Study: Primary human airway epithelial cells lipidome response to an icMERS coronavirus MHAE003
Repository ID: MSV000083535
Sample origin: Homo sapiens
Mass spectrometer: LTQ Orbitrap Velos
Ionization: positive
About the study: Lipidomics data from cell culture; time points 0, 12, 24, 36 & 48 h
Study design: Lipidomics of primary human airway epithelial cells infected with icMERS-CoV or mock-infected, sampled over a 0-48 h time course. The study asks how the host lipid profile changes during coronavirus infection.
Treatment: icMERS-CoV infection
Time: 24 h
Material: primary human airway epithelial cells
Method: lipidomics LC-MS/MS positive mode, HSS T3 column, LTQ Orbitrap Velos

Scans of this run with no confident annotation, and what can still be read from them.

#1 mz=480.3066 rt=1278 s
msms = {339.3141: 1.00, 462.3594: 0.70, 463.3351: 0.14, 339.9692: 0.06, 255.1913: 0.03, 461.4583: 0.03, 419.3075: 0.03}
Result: Probably LPE 18:1, C23H46NO7P, as [M+H]+. A better scan would help confirm this.

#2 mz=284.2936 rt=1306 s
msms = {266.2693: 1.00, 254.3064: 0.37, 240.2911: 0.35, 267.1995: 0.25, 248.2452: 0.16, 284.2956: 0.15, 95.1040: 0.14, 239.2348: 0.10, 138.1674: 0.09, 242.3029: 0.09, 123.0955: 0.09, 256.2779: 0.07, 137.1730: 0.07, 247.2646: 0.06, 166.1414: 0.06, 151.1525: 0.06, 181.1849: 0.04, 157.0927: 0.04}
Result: Ion formula probably C18H38NO+. Some main peaks are unassigned, so the spectrum may be mixed.

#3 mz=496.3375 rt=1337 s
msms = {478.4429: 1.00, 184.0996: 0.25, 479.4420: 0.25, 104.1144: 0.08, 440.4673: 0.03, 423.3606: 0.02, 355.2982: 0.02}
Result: The ion is C24H51NO7P+. A better scan would help confirm this. Some main peaks are unassigned, so the spectrum may be mixed.

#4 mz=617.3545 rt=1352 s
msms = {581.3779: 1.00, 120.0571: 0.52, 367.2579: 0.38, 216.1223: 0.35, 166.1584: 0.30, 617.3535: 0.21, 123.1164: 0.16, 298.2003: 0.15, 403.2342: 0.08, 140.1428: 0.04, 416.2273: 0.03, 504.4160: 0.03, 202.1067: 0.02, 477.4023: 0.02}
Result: Losses from the precursor: HCl to 581.3779. Small ions: 166.1584 C11H20N+, 123.1164 C9H15+. No confident formula. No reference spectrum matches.

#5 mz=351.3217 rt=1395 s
msms = {351.3219: (1.00, "C19H39N6+ precursor"), 239.1972: (0.23, "C11H23N6+"), 127.0723: 0.10, 109.1010: 0.01, 123.1167: 0.01}
Result: Likely formula C19H38N6 ([M+H]+, ion C19H39N6+).
Candidates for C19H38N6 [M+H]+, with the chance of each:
18% CC(C)(C)CC(C)(C)Nc1nc(N)nc(NC(C)(C)CC(C)(C)C)n1 (in silico)
82% not listed

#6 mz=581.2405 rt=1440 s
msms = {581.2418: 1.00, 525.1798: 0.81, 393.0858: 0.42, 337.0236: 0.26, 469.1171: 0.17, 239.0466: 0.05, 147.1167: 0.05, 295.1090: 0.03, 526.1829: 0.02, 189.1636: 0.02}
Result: Losses from the precursor: C4H8 to 525.1798. Small ions: 147.1167 C11H15+. No confident formula. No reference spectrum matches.

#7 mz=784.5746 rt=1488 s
msms = {309.2780: (1.00, "C20H37O2+"), 133.0855: (0.12, "C6H13O3+"), 184.0727: 0.03}
Result: Likely formula C40H78O13 ([M+NH4]+, ion C40H82NO13+).
Candidates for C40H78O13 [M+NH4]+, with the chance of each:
18% CCCCCCCCC=CCCCCCCCC(=O)OCCOCCOCCOCCOCCOCCOCCOCCOCCOCCOCCO (in silico)
82% not listed

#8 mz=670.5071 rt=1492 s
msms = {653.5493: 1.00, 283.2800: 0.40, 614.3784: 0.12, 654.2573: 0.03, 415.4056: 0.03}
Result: Reads as inorganic or metal-containing ion. A better scan would help confirm this.
